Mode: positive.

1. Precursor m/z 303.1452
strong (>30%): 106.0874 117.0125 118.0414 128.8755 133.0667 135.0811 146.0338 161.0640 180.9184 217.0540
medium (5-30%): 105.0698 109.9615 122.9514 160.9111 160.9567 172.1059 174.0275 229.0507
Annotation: By mass alone: 135.0811 C9H11O+, 105.0698 C8H9+. No formula scored well. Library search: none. Eluted at 15.1 min.

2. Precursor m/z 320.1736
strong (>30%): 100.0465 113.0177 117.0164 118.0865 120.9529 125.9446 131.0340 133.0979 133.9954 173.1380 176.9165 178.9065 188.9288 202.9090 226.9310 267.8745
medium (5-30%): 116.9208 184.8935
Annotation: By mass alone: 133.0979 C5H13N2O2+, 118.0865 C5H12NO2+. No formula scored well. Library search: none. Eluted at 15.4 min.

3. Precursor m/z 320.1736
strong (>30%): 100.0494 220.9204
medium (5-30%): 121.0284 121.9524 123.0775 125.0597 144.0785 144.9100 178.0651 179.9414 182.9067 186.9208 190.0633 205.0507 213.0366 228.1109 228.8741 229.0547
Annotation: By mass alone: 125.0597 C7H9O2+. No formula scored well. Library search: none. Eluted at 16.0 min.

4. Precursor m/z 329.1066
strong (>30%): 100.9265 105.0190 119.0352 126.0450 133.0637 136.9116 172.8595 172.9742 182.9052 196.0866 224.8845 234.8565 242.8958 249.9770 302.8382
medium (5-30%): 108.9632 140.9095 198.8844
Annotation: By mass alone: 119.0352 C5H3N4+, 105.0190 C3H5O4+. No formula scored well. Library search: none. Eluted at 15.5 min.

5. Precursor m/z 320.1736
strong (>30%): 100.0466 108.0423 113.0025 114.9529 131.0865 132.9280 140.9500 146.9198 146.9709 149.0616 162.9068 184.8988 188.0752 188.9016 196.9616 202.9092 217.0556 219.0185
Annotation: By mass alone: 131.0865 C10H11+. No formula scored well. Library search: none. Eluted at 15.9 min.

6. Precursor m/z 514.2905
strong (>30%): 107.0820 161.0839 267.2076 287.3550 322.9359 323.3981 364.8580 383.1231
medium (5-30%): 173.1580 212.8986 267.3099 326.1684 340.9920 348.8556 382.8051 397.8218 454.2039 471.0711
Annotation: By mass alone: 107.0820 C3H11N2O2+. No formula scored well. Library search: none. Eluted at 15.9 min.

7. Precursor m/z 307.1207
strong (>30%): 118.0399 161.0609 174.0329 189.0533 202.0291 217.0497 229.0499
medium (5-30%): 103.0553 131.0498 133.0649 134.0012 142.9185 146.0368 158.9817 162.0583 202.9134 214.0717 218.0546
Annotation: Losses from the precursor: C6H10O4 to 161.0609. By mass alone: 133.0649 C9H9O+. No formula scored well. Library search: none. Eluted at 15.2 min.

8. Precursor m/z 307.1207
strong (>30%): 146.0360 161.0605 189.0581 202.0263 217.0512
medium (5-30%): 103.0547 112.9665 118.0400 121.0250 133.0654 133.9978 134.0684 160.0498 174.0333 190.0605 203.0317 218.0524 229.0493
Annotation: By mass alone: 118.0400 C6H4N3+, 103.0547 C8H7+. No formula scored well. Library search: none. Eluted at 15.9 min.

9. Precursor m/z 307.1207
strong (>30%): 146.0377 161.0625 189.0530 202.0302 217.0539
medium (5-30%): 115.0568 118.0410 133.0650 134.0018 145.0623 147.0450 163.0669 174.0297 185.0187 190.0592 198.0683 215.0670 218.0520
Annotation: Losses from the precursor: C6H10O4 to 161.0625. By mass alone: 133.0650 C9H9O+. No formula scored well. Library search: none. Eluted at 14.8 min.

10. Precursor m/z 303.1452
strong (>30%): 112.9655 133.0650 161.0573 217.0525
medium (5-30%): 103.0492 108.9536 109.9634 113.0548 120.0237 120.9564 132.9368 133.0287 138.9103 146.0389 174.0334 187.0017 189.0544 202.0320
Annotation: By mass alone: 133.0650 C9H9O+. No formula scored well. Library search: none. Eluted at 14.9 min.

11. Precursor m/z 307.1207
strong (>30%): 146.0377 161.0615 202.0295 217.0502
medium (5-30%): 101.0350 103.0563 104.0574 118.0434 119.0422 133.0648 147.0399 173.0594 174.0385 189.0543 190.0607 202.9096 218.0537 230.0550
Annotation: Losses from the precursor: C6H10O4 to 161.0615. By mass alone: 101.0350 C3H5N2O2+. No formula scored well. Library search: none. Eluted at 15.0 min.

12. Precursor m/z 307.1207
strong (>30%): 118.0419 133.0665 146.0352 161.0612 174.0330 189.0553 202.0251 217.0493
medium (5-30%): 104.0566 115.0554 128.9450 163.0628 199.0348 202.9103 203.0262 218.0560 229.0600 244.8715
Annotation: Losses from the precursor: C6H10O4 to 161.0612. By mass alone: 146.0352 C7H4N3O+. No formula scored well. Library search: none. Eluted at 14.7 min.

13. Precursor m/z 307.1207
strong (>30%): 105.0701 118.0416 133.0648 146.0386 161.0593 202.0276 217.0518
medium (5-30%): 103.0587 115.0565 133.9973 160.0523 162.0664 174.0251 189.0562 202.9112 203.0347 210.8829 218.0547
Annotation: By mass alone: 162.0664 C8H8N3O+, 133.0648 C9H9O+, 105.0701 C8H9+. Ranked ion formulas (unconfirmed): C17H15N4O2+ (52% of fragment height). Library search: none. Eluted at 15.6 min.

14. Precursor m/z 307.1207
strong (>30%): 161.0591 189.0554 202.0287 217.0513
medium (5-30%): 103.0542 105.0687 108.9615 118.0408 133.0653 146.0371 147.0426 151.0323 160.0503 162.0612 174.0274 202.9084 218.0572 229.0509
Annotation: By mass alone: 118.0408 C6H4N3+, 103.0542 C8H7+. No formula scored well. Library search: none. Eluted at 15.9 min.

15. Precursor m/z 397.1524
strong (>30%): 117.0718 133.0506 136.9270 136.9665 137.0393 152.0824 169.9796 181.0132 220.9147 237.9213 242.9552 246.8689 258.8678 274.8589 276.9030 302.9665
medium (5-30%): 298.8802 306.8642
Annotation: By mass alone: 152.0824 C7H10N3O+. No formula scored well. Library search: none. Eluted at 16.0 min.

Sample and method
Listed for the study as a whole: Human, Rat, Mouse, Monkey
Mass spectrometer: 6530 QTOF/MS
Sample metadata: material: liver microsomes; time: 4 h
Data set: sildenafil citrate in vitro metabolism data at human, rat, mouse, monkey, dog microsome
Keywords: sildenafil, liver microsome, metabolite, metabolism
